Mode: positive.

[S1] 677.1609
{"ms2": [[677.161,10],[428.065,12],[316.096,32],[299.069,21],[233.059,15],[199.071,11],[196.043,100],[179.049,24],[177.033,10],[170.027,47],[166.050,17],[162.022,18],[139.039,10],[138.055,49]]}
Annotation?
Low-mass fragments fit 139.039 C7H7O3+, 138.055 C7H8NO2+. RT 1.5 min.

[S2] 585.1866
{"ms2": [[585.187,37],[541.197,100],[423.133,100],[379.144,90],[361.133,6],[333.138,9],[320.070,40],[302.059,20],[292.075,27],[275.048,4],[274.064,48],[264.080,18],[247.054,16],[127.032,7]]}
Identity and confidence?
Losses from the precursor: CO2 to 541.197, C6H10O5 to 423.133. Ranked ion formulas (unconfirmed): C32H29N2O9+ 0.11. RT 1.5 min.

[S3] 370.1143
{"ms2": [[208.060,39,"C10H10NO4+ (C6H10O5 lost)"],[204.066,5,"C11H10NO3+ (C5H10O6 lost)"],[196.060,11,"C9H10NO4+ (C7H10O5 lost)"],[190.050,33,"C10H8NO3+ (C6H12O6 lost)"],[178.050,6,"C9H8NO3+ (C7H12O6 lost)"],[175.024,16,"C6H7O6+ (C10H13NO3 lost)"],[166.050,6,"C8H8NO3+"],[162.055,100,"C9H8NO2+"],[157.013,26,"C6H5O5+"],[140.071,25,"C7H10NO2+"],[139.063,15,"C7H9NO2+•"],[138.055,8,"C7H8NO2+"],[123.044,4],[85.028,12,"C4H5O2+"]]}
What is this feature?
Ion C16H20NO9+, likely [M+H]+ of C16H19NO9; structure open. (p = 0.75). RT 1.5 min.

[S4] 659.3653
{"ms2": [[659.365,100,"precursor"],[539.308,12,"C26H43N4O8+ (C8H8O lost)"],[524.296,6,"C26H42N3O8+ (C8H9NO lost)"],[497.313,10,"C28H41N4O4+ (C6H10O5 lost)"],[377.256,5],[362.245,6,"C20H32N3O3+"],[204.102,10,"C12H14NO2+"],[179.048,4],[147.044,9,"C9H7O2+"],[129.139,14,"C7H17N2+"],[112.112,20,"C7H14N+"],[100.076,5,"C5H10NO+"],[98.096,9,"C6H12N+"],[84.081,7,"C5H10N+"]]}
Which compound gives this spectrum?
Ion C34H51N4O9+, likely [M+H]+ of C34H50N4O9; structure open. (p = 0.78). RT 1.5 min.

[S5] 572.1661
{"ms2": [[308.090,78],[265.082,40,"C12H13N2O5+"],[245.058,6],[233.059,30],[221.092,4,"C11H13N2O3+"],[215.049,5],[179.049,100],[166.050,24,"C8H8NO3+"],[162.022,60,"C5H8NO3S+"],[144.011,11,"C5H6NO2S+"],[130.050,12,"C5H8NO3+"],[116.016,10,"C4H6NOS+"],[84.044,7,"C4H6NO+"],[76.022,41,"C2H6NS+"]]}
Best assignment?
Best ion formula, uncertain: C22H30N5O11S+. Likely class: Carboxylic acids and derivatives. (p = 0.83). RT 1.6 min.

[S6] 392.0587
{"ms2": [[392.059,100,"precursor"],[227.016,75,"C7H8NaO7+ (C8H7NO3 lost)"],[218.043,31,"C9H9NNaO4+ (C6H6O6 lost)"],[199.021,3],[188.032,4,"C8H7NNaO3+"],[166.050,2],[160.037,7,"C7H7NNaO2+"]]}
What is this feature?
Best ion formula, uncertain: C15H15NNaO10+. (p = 0.66). RT 1.6 min.

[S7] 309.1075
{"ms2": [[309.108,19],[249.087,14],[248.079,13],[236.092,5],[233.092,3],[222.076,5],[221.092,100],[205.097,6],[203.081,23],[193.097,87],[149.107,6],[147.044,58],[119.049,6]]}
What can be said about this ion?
Likely calcium adduct ion: CaC8H21N4O6+. (p = 0.58). RT 1.6 min.

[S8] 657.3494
{"ms2": [[657.350,100,"precursor"],[537.292,11,"C26H41N4O8+ (C8H8O lost)"],[522.281,7,"C26H40N3O8+ (C8H9NO lost)"],[437.228,5,"C22H33N2O7+"],[275.175,13,"C16H23N2O2+"],[204.102,29,"C12H14NO2+"],[203.118,11,"C12H15N2O+"],[155.118,6,"C8H15N2O+"],[147.044,96,"C9H7O2+"],[129.139,16,"C7H17N2+"],[119.049,5,"C8H7O+"],[112.112,16,"C7H14N+"],[98.096,6,"C6H12N+"],[84.081,5,"C5H10N+"]]}
What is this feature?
Best ion formula, uncertain: C34H49N4O9+. (p = 0.74). RT 1.6 min.
Candidates for C34H48N4O9 [M+H]+, with the chance of each: O=C1CC(c2ccc(O)cc2)NCCCNCCCCN(C(=O)C=Cc2ccc(OC3OC(CO)C(O)C(O)C3O)cc2)CCCN1 (in silico), p=11%; O=C1CC(c2ccc(OC3OC(CO)C(O)C(O)C3O)cc2)NCCCNCCCCN(C(=O)C=Cc2ccc(O)cc2)CCCN1 (in silico), p=3%; other, p=86%

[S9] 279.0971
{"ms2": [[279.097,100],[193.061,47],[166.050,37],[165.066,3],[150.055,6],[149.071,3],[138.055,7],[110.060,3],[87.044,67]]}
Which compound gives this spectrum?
Ranked ion formulas (unconfirmed): C13H15N2O5+ 0.87. If right, neutral C13H14N2O5, [M+H]+. If C13H15N2O5+: main product ions: 193.061 C9H9N2O3+, 166.050 C8H8NO3+, 150.055 C8H8NO2+, 138.055 C7H8NO2+, 110.060 C6H8NO+, 87.044 C4H7O2+. RT 1.6 min.

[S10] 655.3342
{"ms2": [[655.334,100,"precursor"],[493.281,17,"C28H37N4O4+ (C6H10O5 lost)"],[464.255,8,"C27H34N3O4+ (C7H13NO5 lost)"],[322.144,5,"C20H20NO3+"],[265.086,52,"C17H13O3+"],[251.070,7,"C16H11O3+"],[229.202,6,"C11H25N4O+"],[166.050,18,"C8H8NO3+"],[155.118,17,"C8H15N2O+"],[148.039,46,"C8H6NO2+"],[120.057,8,"C8H8O+•"],[120.044,6,"C7H6NO+"],[119.049,11,"C8H7O+"],[112.112,5,"C7H14N+"]]}
Which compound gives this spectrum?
Ion C34H47N4O9+, likely [M+H]+ of C34H46N4O9; structure open. (p = 0.87). RT 1.7 min.

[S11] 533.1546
{"ms2": [[458.123,13,"C18H24N3O9S+ (C2H5NO2 lost)"],[299.069,24,"C12H15N2O5S+"],[251.048,32],[233.059,13],[231.043,15],[210.022,46,"C9H8NO3S+"],[198.022,40,"C8H8NO3S+"],[196.043,100,"C9H10NO2S+"],[179.048,27],[177.033,73],[166.050,21,"C8H8NO3+"],[162.022,15,"C5H8NO3S+"],[138.055,15,"C7H8NO2+"],[130.050,20,"C5H8NO3+"]]}
Which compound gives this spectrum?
Ion C20H29N4O11S+, likely [M+H]+ of C20H28N4O11S; structure open. Likely class: Carboxylic acids and derivatives. (p = 0.81). RT 1.7 min.

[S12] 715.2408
{"ms2": [[242.066,8,"C10H12NO6+"],[224.056,13,"C10H10NO5+"],[212.056,62,"C9H10NO5+"],[196.061,11,"C9H10NO4+"],[194.045,100,"C9H8NO4+"],[166.050,78,"C8H8NO3+"],[163.060,5,"C6H11O5+"],[145.050,25,"C6H9O4+"],[127.039,11,"C6H7O3+"],[110.060,4],[97.028,5,"C5H5O2+"],[85.029,25,"C4H5O2+"]]}
Identity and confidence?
[M+NH4]+ of C27H39NO20; a weak lead is HMBOA dihexose, COc1ccc2c(c1)OC(OC1OC(CO)C(O)C(OC3OC(CO)C(OC4OC(CO)C(O)C(O)C4O)C(O)C3O)C1O)C(=O)N2O or something close to it. Likely class: Benzoxazines. (p = 0.52). RT 1.7 min.
Candidates for C27H39NO20 [M+NH4]+, with the chance of each: HMBOA dihexose, COc1ccc2c(c1)OC(OC1OC(CO)C(O)C(OC3OC(CO)C(OC4OC(CO)C(O)C(O)C4O)C(O)C3O)C1O)C(=O)N2O, p=23%; other, p=77%

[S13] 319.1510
{"ms2": [[319.151,76,"precursor"],[302.124,60,"C14H16N5O3+ (NH3 lost)"],[284.113,5,"C14H14N5O2+ (H2O + NH3 lost)"],[277.129,100,"C13H17N4O3+ (CH2N2 lost)"],[259.119,22,"C13H15N4O2+ (CH4N2O lost)"],[233.140,7,"C12H17N4O+ (C2H2N2O2 lost)"],[231.077,11,"C12H11N2O3+ (C2H8N4 lost)"],[132.044,3]]}
Which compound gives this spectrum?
Best ion formula, uncertain: C14H19N6O3+. (p = 0.77). RT 1.7 min.

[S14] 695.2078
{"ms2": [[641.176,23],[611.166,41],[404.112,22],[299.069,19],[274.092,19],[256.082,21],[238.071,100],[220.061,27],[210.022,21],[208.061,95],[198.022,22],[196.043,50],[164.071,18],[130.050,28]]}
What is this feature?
Losses from the precursor: 3 H2O to 641.176. Low-mass fragments fit 130.050 C5H8NO3+. RT 1.8 min.

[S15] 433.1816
{"ms2": [[335.087,10,"C15H15N2O7+ (C3H14O3 lost)"],[194.045,25,"C9H8NO4+"],[166.050,100,"C8H8NO3+"],[145.050,5,"C6H9O4+"],[138.055,16,"C7H8NO2+"],[127.039,7,"C6H7O3+"],[110.060,4,"C6H8NO+"]]}
Which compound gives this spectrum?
Best ion formula, uncertain: C18H29N2O10+. Another ion of the same compound would help confirm this. (p = 0.55). RT 1.8 min.

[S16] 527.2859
{"ms2": [[527.285,9,"precursor"],[483.297,100,"C27H39N4O4+ (CO2 lost)"],[337.259,18],[317.186,6,"C18H25N2O3+"],[296.128,9,"C18H18NO3+"],[221.165,44,"C13H21N2O+"],[171.149,44,"C9H19N2O+"],[150.091,6,"C9H12NO+"],[147.044,96,"C9H7O2+"],[122.060,9,"C7H8NO+"],[119.049,8,"C8H7O+"],[112.112,51,"C7H14N+"],[100.076,45,"C5H10NO+"],[84.081,17,"C5H10N+"]]}
Best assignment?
Ion C28H39N4O6+, likely [M+H]+ of C28H38N4O6; structure open. (p = 0.76). RT 1.8 min.

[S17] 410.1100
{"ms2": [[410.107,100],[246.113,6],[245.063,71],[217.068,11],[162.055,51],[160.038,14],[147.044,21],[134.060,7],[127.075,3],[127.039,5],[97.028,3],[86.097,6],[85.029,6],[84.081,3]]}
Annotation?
Low-mass fragments fit 127.039 C6H7O3+, 86.097 C5H12N+, 85.029 C4H5O2+. RT 1.8 min.

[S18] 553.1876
{"ms2": [[212.055,47,"C9H10NO5+"],[194.045,100,"C9H8NO4+"],[166.050,83,"C8H8NO3+"],[145.050,5,"C6H9O4+"],[138.055,4],[127.039,3],[123.044,3],[110.060,3],[85.028,9,"C4H5O2+"]]}
Which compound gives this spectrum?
[M+NH4]+ of C21H29NO15; a weak lead is DIBOA dihexose, COc1ccc2c(c1)OC(OC1OC(CO)C(O)C(OC3OC(CO)C(O)C(O)C3O)C1O)C(=O)N2O or something close to it. Likely class: Benzoxazines. (p = 0.53). RT 1.8 min.
Candidates for C21H29NO15 [M+NH4]+, with the chance of each: DIBOA dihexose, COc1ccc2c(c1)OC(OC1OC(CO)C(O)C(OC3OC(CO)C(O)C(O)C3O)C1O)C(=O)N2O, p=26%; COc1ccc2c(c1)OC(OC1OC(CO)C(O)C(O)C1O)C(=O)N2OC1OC(CO)C(O)C(O)C1O, p=13%; COc1ccc2c(c1)OC(OC1OC(COC3OC(CO)C(O)C(O)C3O)C(O)C(O)C1O)C(=O)N2O (in silico), p=5%; COc1ccc2c(c1)OC(OC1OC(CO)C(OC3OC(CO)C(O)C(O)C3O)C(O)C1O)C(=O)N2O (in silico), p=3%; DIMBOA + O-Hex-Hex, COc1ccc2c(c1)OC(OC1OC(CO)C(O)C(O)C1OC1OC(CO)C(O)C(O)C1O)C(=O)N2O (in silico), p=3%; other, p=50%

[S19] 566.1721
{"ms2": [[242.066,15,"C10H12NO6+"],[224.056,100,"C10H10NO5+"],[196.060,63,"C9H10NO4+"],[181.037,15,"C8H7NO4+•"],[153.054,6,"C8H9O3+"],[145.050,5,"C6H9O4+"],[137.047,6],[85.029,8,"C4H5O2+"]]}
What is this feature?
Best ion formula, uncertain: C22H32NO16+. (p = 0.82). RT 1.8 min.

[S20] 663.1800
{"ms2": [[501.129,45,"C19H25N4O10S+ (C6H10O5 lost)"],[426.097,20,"C17H20N3O8S+"],[420.089,12],[408.086,26,"C17H18N3O7S+"],[372.085,11],[354.076,46],[337.049,11],[309.053,22],[262.017,18,"C12H8NO4S+"],[251.048,30],[234.022,12,"C11H8NO3S+"],[210.022,100,"C9H8NO3S+"],[198.022,15,"C8H8NO3S+"],[196.043,27,"C9H10NO2S+"]]}
What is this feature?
Best ion formula, uncertain: C25H35N4O15S+. (p = 0.81). RT 1.9 min.

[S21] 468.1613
{"ms2": [[226.071,42,"C10H12NO5+"],[194.045,22,"C9H8NO4+"],[166.050,100,"C8H8NO3+"],[138.055,32,"C7H8NO2+"],[122.060,4],[110.060,6,"C6H8NO+"]]}
Best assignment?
Best ion formula, uncertain: C20H26N3O10+. Another ion of the same compound would help confirm this. (p = 0.69). RT 1.9 min.

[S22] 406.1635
{"ms2": [[259.111,58,"C11H19N2O3S+ (C5H9NO4 lost)"],[227.074,12,"C11H15O3S+ (C5H13N3O4 lost)"],[226.071,9,"C10H12NO5+ (C6H16N2O2S lost)"],[209.064,100,"C11H13O2S+ (C5H15N3O5 lost)"],[208.061,66,"C10H10NO4+ (C6H18N2O3S lost)"],[181.069,11,"C10H13OS+"],[180.066,10,"C9H10NO3+"],[179.051,9],[178.050,6,"C9H8NO3+"],[174.095,7,"C8H16NOS+"],[162.022,14,"C5H8NO3S+"],[157.068,6,"C8H13OS+"],[156.102,7,"C8H14NO2+"],[156.084,11,"C8H14NS+"]]}
Annotation?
Best ion formula, uncertain: C16H28N3O7S+. (p = 0.67). RT 1.9 min.
Candidates for C16H27N3O7S [M+H]+, with the chance of each: CCCC(CC=O)SCC(NC(=O)CCC(N)C(=O)O)C(=O)NCC(=O)O, p=26%; other, p=74%

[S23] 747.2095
{"ms2": [[212.055,31,"C9H10NO5+"],[194.045,100,"C9H8NO4+"],[166.050,90,"C8H8NO3+"],[138.055,4,"C7H8NO2+"],[123.044,4],[110.060,5,"C6H8NO+"]]}
Best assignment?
Best ion formula, uncertain: C30H39N2O20+. Likely class: Organooxygen compounds. (p = 0.88). RT 2.0 min.
Candidates for C15H19NO10 [2M+H]+, with the chance of each: DIMBOA + O-Hex, COc1ccc2c(c1)OC(OC1OC(CO)C(O)C(O)C1O)C(=O)N2O, p=30%; other, p=70%

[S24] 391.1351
{"ms2": [[212.055,24,"C9H10NO5+ (C6H13NO5 lost)"],[194.045,100,"C9H8NO4+ (C6H15NO6 lost)"],[166.050,96,"C8H8NO3+"],[138.055,5,"C7H8NO2+"],[123.044,4,"C7H7O2+"],[122.060,3],[110.060,5,"C6H8NO+"],[95.049,3]]}
Annotation?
Likely DIMBOA + O-Hex, COc1ccc2c(c1)OC(OC1OC(CO)C(O)C(O)C1O)C(=O)N2O or a close isomer (C15H19NO10, [M+NH4]+). Likely class: Organooxygen compounds. (p = 0.90). RT 2.0 min.
Candidates for C15H19NO10 [M+NH4]+, with the chance of each: DIMBOA + O-Hex, COc1ccc2c(c1)OC(OC1OC(CO)C(O)C(O)C1O)C(=O)N2O, p=90%; other, p=10%

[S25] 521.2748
{"ms2": [[521.276,100,"precursor"],[503.265,4,"C29H35N4O4+ (H2O lost)"],[493.281,8,"C28H37N4O4+ (CO lost)"],[419.197,4,"C25H27N2O4+ (C4H10N2O lost)"],[265.086,64,"C17H13O3+"],[257.197,16,"C12H25N4O2+"],[239.187,17,"C12H23N4O+"],[229.202,4,"C11H25N4O+"],[157.134,8,"C8H17N2O+"],[155.118,25,"C8H15N2O+"],[120.057,13,"C8H8O+•"],[119.049,18,"C8H7O+"],[86.060,4,"C4H8NO+"],[85.076,5,"C4H9N2+"]]}
What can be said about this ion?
Best ion formula, uncertain: C29H37N4O5+. (p = 0.63). RT 2.0 min.

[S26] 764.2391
{"ms2": [[212.055,63,"C9H10NO5+"],[194.045,100,"C9H8NO4+"],[166.050,84,"C8H8NO3+"],[138.055,3]]}
What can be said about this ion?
Ion C30H42N3O20+, likely [2M+NH4]+ of C15H19NO10; structure open. Another ion of the same compound would help confirm this. (p = 0.72). RT 2.0 min.

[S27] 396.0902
{"ms2": [[396.090,11,"precursor"],[379.087,5],[231.047,42,"C7H12NaO7+ (C8H7NO3 lost)"],[203.053,18,"C6H12NaO6+ (C9H7NO4 lost)"],[185.042,100,"C6H10NaO5+"],[169.047,4],[161.045,3]]}
What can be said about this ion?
Likely DIMBOA + O-Hex, COc1ccc2c(c1)OC(OC1OC(CO)C(O)C(O)C1O)C(=O)N2O or a close isomer (C15H19NO10, [M+Na]+). (p = 0.86). RT 2.0 min.
Candidates for C15H19NO10 [M+Na]+, with the chance of each: DIMBOA + O-Hex, COc1ccc2c(c1)OC(OC1OC(CO)C(O)C(O)C1O)C(=O)N2O, p=86%; other, p=14%

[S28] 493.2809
{"ms2": [[493.281,100,"precursor"],[464.254,10,"C27H34N3O4+ (CH3N lost)"],[450.239,6,"C26H32N3O4+ (C2H5N lost)"],[322.143,5,"C20H20NO3+ (C8H17N3O lost)"],[265.086,36,"C17H13O3+"],[251.070,14,"C16H11O3+"],[229.202,10,"C11H25N4O+"],[214.191,5,"C11H24N3O+"],[155.118,21,"C8H15N2O+"],[120.057,7,"C8H8O+•"],[119.049,10,"C8H7O+"],[112.112,6,"C7H14N+"],[100.076,5,"C5H10NO+"],[98.096,9,"C6H12N+"]]}
What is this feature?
[M+H]+ of C28H36N4O4; a weak lead is O=C1C2c3cc(ccc3OC2c2ccc(O)cc2)C2CC(O)=NCCCN1CCCCNCCCN2 or something close to it. Likely class: 2-arylbenzofuran flavonoids. (p = 0.52). RT 2.0 min.
Candidates for C28H36N4O4 [M+H]+, with the chance of each: O=C1C2c3cc(ccc3OC2c2ccc(O)cc2)C2CC(O)=NCCCN1CCCCNCCCN2, p=35%; O=C1CC2NCCCNCCCCN(CCCN1)C(=O)C=Cc1ccc(O)c(c1)Oc1ccc2cc1, p=12%; O=C1CC2NCCCNCCCCN(CCCN1)C(=O)C1c3c(cccc32)OC1c1ccc(O)cc1, p=11%; O=C1CC2NCCCCNCCCN(CCCN1)C(=O)C1c3cc2ccc3OC1c1ccc(O)cc1, p=6%; other, p=36%

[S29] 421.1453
{"ms2": [[242.066,16,"C10H12NO6+ (C6H13NO5 lost)"],[224.055,100,"C10H10NO5+ (C6H15NO6 lost)"],[196.060,67,"C9H10NO4+"],[181.037,15,"C8H7NO4+•"],[153.054,7,"C8H9O3+"],[137.047,7]]}
Best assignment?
Likely COc1ccc2c(c1OC)OC(OC1OC(CO)C(O)C(O)C1O)C(=O)N2O or a close isomer (C16H21NO11, [M+NH4]+). Likely class: Organooxygen compounds. (p = 0.72). RT 2.0 min.
Candidates for C16H21NO11 [M+NH4]+, with the chance of each: COc1ccc2c(c1OC)OC(OC1OC(CO)C(O)C(O)C1O)C(=O)N2O, p=72%; other, p=28%

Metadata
Species: Zea mays, Bacillus subtilis
Mass spectrometer: Q-Exactive
Preparation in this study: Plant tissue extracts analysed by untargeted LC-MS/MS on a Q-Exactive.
Sample: time: time point T4; material: sprout
Data set: Corn Time Laps II
Keywords: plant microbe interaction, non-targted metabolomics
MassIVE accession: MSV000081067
